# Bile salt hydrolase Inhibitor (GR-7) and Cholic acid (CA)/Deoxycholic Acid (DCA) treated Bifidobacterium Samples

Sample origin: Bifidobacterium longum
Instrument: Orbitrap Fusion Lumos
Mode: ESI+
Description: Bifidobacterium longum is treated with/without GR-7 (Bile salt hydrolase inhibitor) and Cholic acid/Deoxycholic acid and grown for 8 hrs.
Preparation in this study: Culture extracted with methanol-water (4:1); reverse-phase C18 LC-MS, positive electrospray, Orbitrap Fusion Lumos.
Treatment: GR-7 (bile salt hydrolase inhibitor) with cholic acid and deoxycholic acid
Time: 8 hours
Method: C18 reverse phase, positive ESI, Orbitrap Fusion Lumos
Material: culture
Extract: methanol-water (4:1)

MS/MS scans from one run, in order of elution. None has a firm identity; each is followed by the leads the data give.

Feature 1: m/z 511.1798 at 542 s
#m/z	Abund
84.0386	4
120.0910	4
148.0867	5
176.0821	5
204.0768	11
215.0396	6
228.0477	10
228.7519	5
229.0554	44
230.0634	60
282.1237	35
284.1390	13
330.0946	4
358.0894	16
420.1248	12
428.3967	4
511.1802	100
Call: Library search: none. Candidate ion formulas, none certain: C23H28N4NaO8+ (89% of fragment height). By mass alone: 148.0867 C8H10N3+.

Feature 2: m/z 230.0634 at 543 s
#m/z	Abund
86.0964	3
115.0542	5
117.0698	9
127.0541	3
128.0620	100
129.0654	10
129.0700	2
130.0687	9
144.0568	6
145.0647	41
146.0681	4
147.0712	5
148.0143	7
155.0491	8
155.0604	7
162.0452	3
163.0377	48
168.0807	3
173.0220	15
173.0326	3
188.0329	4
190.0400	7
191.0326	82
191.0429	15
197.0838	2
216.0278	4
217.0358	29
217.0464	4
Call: Ion formula C13H12NOS+; adduct and structure open. A better scan would help confirm this. Some main peaks are unassigned, so the spectrum may be mixed.

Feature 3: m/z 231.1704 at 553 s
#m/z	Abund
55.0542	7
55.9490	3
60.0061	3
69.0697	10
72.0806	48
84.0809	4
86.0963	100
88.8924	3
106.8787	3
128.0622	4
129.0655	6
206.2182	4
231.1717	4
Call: Tentatively H-Ile-Val-OH, CCC(C)C(N)C(=O)NC(C(=O)O)C(C)C or a related isomer (C11H22N2O3, [M+H]+). Class: Carboxylic acids and derivatives. Estimated probability 0.56.
Peaks: m/z 55.0542 C4H7+; m/z 69.0697 C5H9+; m/z 72.0806 C4H10N+; m/z 84.0809 C5H10N+; m/z 86.0963 C5H12N+; m/z 129.0655 C5H9N2O2+; m/z 231.1717 C11H23N2O3+ precursor
Structure candidates for C11H22N2O3 [M+H]+, most likely first: H-Ile-Val-OH, CCC(C)C(N)C(=O)NC(C(=O)O)C(C)C (28%); Leucylvaline, CC(C)CC(N)C(=O)NC(C(=O)O)C(C)C (6%); not listed (66%)

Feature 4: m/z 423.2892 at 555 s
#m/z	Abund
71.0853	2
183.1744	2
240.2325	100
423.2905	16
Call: [M+H]+ of C20H42N2O5S; probably CCCCCCCCCCCC(=O)NCCC[N+](C)(C)CC(O)CS(=O)(=O)[O-] or a near isomer. Estimated probability 0.76.
Peaks: m/z 240.2325 C15H30NO+; m/z 423.2905 C20H43N2O5S+ precursor
Structure candidates for C20H42N2O5S [M+H]+, most likely first: CCCCCCCCCCCC(=O)NCCC[N+](C)(C)CC(O)CS(=O)(=O)[O-] (76%); not listed (24%)

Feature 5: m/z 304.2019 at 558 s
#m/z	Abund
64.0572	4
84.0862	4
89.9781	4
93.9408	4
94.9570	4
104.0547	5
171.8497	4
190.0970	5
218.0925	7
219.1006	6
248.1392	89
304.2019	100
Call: Ion C17H26N3O2+, likely [M+H]+ of C17H25N3O2; structure open. Estimated probability 0.85.
Peaks: m/z 190.0970 C10H12N3O+; m/z 218.0925 C11H12N3O2+ loss of C6H14; m/z 248.1392 C13H18N3O2+ loss of C4H8; m/z 304.2019 C17H26N3O2+ precursor

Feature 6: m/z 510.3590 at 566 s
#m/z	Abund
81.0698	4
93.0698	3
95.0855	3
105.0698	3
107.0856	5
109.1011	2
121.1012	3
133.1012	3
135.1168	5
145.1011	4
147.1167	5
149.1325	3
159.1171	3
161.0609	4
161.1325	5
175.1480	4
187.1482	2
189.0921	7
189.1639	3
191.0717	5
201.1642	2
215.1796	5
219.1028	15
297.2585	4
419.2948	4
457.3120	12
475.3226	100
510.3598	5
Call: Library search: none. No formula scored well. Losses from the precursor: H2O + NH3 to 475.3226. By mass alone: 161.1325 C12H17+, 147.1167 C11H15+.

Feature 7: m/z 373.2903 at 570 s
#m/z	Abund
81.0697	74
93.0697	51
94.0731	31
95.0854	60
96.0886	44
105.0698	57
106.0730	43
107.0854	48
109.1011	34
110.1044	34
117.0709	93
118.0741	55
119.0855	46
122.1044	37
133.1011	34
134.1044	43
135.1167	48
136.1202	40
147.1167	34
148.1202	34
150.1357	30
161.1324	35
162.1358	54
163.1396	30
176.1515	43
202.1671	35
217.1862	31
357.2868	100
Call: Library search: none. No formula scored well. By mass alone: 161.1324 C12H17+, 147.1167 C11H15+, 135.1167 C10H15+, 133.1011 C10H13+, 119.0855 C9H11+, 109.1011 C8H13+, 107.0854 C8H11+, 105.0698 C8H9+, 95.0854 C7H11+, 93.0697 C7H9+, 81.0697 C6H9+.

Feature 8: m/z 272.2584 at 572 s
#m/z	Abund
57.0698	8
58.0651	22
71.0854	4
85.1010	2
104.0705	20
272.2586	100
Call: [M+H]+ of C16H33NO2; probably 2-(Dodecyldimethylammonio)acetate, CCCCCCCCCCCC[N+](C)(C)CC(=O)[O-] or a near isomer. Estimated probability 0.82.
Peaks: m/z 57.0698 C4H9+; m/z 58.0651 C3H8N+; m/z 71.0854 C5H11+; m/z 85.1010 C6H13+; m/z 104.0705 C4H10NO2+; m/z 272.2586 C16H34NO2+ precursor
Structure candidates for C16H33NO2 [M+H]+, most likely first: 2-(Dodecyldimethylammonio)acetate, CCCCCCCCCCCC[N+](C)(C)CC(=O)[O-] (82%); not listed (18%)

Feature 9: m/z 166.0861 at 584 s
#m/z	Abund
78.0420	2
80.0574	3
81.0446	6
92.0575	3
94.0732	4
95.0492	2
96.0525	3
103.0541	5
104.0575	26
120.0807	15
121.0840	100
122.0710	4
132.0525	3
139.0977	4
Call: Ion formula C9H12NO2+; adduct and structure open. Some main peaks are unassigned, so the spectrum may be mixed.

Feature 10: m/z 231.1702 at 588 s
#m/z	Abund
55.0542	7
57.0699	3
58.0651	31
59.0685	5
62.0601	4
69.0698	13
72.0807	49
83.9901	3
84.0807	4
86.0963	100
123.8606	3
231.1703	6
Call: Tentatively ValylIsoleucine, CCC(C)C(NC(=O)C(N)C(C)C)C(=O)O or a related isomer (C11H22N2O3, [M+H]+). Class: Carboxylic acids and derivatives. Estimated probability 0.53.
Peaks: m/z 55.0542 C4H7+; m/z 58.0651 C3H8N+; m/z 69.0698 C5H9+; m/z 72.0807 C4H10N+; m/z 86.0963 C5H12N+; m/z 231.1703 C11H23N2O3+ precursor

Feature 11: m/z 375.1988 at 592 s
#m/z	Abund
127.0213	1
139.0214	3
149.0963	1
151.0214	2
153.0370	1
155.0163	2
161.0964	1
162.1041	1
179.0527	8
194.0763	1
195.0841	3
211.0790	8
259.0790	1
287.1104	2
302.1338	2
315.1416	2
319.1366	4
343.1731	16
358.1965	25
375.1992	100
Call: Reads as iron adduct ion (FeC18H38NOCl+). Estimated probability 0.62.

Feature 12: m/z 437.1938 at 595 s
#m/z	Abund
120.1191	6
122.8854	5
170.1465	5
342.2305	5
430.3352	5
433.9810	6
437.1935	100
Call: Ion formula C24H30NaO6+; adduct and structure open. This ion alone may not settle the call.

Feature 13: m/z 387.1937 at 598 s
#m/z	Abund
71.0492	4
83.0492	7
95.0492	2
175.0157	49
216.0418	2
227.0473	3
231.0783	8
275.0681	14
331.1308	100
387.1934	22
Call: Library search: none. Candidate ion formulas, none certain: C19H32O6P+ (77% of fragment height). Losses from the precursor: C4H8 to 331.1308. By mass alone: 83.0492 C5H7O+.

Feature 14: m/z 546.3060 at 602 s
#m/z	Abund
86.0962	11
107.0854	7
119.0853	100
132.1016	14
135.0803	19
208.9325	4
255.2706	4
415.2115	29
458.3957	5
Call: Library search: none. Candidate ion formulas, none certain: C30H44NO8+ (83% of fragment height). Assuming C30H44NO8+: assigned ions: 415.2115 C24H31O6+, 135.0803 C9H11O+, 119.0853 C9H11+, 107.0854 C8H11+.

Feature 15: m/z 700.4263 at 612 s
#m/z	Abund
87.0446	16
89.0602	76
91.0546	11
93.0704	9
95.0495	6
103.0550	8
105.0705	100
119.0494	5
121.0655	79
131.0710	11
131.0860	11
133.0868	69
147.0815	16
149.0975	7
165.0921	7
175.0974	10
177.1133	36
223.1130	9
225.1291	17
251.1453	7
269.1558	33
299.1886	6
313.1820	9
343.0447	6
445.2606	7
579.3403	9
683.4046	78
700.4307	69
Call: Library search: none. No formula scored well. By mass alone: 95.0495 C6H7O+, 91.0546 C7H7+.

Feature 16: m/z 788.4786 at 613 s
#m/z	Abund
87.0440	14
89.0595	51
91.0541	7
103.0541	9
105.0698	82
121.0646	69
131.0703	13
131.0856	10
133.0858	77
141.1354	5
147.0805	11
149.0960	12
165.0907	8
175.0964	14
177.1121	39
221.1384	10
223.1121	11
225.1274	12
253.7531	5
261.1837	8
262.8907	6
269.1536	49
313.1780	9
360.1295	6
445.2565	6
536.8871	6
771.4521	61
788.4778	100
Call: Ion C40H70NO14+, likely [M+NH4]+ of C40H66O14; structure open. Estimated probability 0.77.
Peaks: m/z 87.0440 C4H7O2+; m/z 89.0595 C4H9O2+; m/z 91.0541 C7H7+; m/z 103.0541 C8H7+; m/z 105.0698 C8H9+; m/z 121.0646 C8H9O+; m/z 131.0703 C6H11O3+; m/z 131.0856 C10H11+; m/z 133.0858 C6H13O3+; m/z 147.0805 C10H11O+; m/z 149.0960 C10H13O+; m/z 165.0907 C10H13O2+; m/z 175.0964 C8H15O4+; m/z 177.1121 C8H17O4+; m/z 221.1384 C10H21O5+; m/z 223.1121 C16H15O+; m/z 225.1274 C16H17O+; m/z 261.1837 C17H25O2+; m/z 269.1536 C18H21O2+; m/z 360.1295 C15H22NO9+; m/z 771.4521 C40H67O14+ loss of NH3; m/z 788.4778 C40H70NO14+ precursor

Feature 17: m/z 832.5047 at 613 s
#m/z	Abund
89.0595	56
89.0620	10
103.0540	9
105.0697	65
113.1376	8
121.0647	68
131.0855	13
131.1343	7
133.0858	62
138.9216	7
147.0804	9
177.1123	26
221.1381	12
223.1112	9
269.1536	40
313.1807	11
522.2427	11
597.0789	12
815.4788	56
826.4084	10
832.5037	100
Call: Ion C42H74NO15+, likely [M+NH4]+ of C42H70O15; structure open. Estimated probability 0.80.
Peaks: m/z 89.0595 C4H9O2+; m/z 103.0540 C8H7+; m/z 105.0697 C8H9+; m/z 121.0647 C8H9O+; m/z 131.0855 C10H11+; m/z 133.0858 C6H13O3+; m/z 147.0804 C10H11O+; m/z 177.1123 C8H17O4+; m/z 221.1381 C10H21O5+; m/z 223.1112 C16H15O+; m/z 269.1536 C18H21O2+; m/z 815.4788 C42H71O15+ loss of NH3; m/z 832.5037 C42H74NO15+ precursor

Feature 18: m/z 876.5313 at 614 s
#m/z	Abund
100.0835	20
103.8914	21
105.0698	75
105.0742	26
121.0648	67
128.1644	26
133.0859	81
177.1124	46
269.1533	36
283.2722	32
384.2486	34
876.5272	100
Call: Tentative composition C44H78NO16+. A better scan would help confirm this. Estimated probability 0.69.
Peaks: m/z 105.0698 C8H9+; m/z 121.0648 C8H9O+; m/z 133.0859 C6H13O3+; m/z 177.1124 C8H17O4+; m/z 269.1533 C18H21O2+; m/z 876.5272 C44H78NO16+ precursor

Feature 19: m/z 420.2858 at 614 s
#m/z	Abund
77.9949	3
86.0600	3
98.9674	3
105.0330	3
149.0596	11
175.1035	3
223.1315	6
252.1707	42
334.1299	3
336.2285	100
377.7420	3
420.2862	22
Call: Ion C23H38N3O4+, likely [M+H]+ of C23H37N3O4; structure open. Estimated probability 0.71.
Peaks: m/z 149.0596 C9H9O2+; m/z 252.1707 C13H22N3O2+; m/z 336.2285 C18H30N3O3+ loss of C5H8O; m/z 420.2862 C23H38N3O4+ precursor
